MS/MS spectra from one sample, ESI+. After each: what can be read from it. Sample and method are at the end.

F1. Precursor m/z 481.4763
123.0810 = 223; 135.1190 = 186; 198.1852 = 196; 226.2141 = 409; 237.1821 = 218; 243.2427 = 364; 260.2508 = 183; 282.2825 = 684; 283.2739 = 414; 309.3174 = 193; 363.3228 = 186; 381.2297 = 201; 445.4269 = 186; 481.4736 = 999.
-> By mass alone: 123.0810 C8H11O+. RT = 9.1 min

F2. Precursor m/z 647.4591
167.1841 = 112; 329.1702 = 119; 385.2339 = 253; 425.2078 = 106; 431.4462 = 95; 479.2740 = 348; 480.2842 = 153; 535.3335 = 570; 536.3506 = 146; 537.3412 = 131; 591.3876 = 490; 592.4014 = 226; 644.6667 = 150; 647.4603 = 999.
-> Ion formula probably C42H64O3P+. A better scan would help confirm this. RT = 9.7 min

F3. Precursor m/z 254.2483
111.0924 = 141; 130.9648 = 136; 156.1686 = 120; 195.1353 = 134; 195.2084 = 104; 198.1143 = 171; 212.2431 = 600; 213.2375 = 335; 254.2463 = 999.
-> Ion formula probably C16H32NO+. A better scan would help confirm this. RT = 9.9 min

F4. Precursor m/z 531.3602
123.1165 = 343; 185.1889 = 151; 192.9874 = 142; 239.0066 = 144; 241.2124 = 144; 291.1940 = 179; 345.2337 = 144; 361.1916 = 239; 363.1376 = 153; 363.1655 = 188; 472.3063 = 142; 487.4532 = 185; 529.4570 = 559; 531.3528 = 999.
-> By mass alone: 123.1165 C9H15+. RT = 8.9 min

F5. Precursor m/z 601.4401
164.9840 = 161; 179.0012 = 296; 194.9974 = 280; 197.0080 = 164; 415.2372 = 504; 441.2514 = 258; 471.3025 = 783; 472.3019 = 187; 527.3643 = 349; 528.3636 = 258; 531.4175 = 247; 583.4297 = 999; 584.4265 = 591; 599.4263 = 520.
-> Neutral losses: H2O to 583.4297. RT = 9.2 min

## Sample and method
Organism: Homo sapiens
Instrument: maXis
Preparation in this study: Saliva extracted with methanol-water (4:1); reverse-phase C18 LC-MS/MS, positive electrospray ionisation, maXis QTOF; features processed with MZmine2 and GNPS.
Material: saliva
Dentition stage: Mixed
Extract: methanol-water (4:1)
Method: C18 reverse phase, ESI positive, maXis
Clinical group: healthy, caries free
Title: Children Saliva
MassIVE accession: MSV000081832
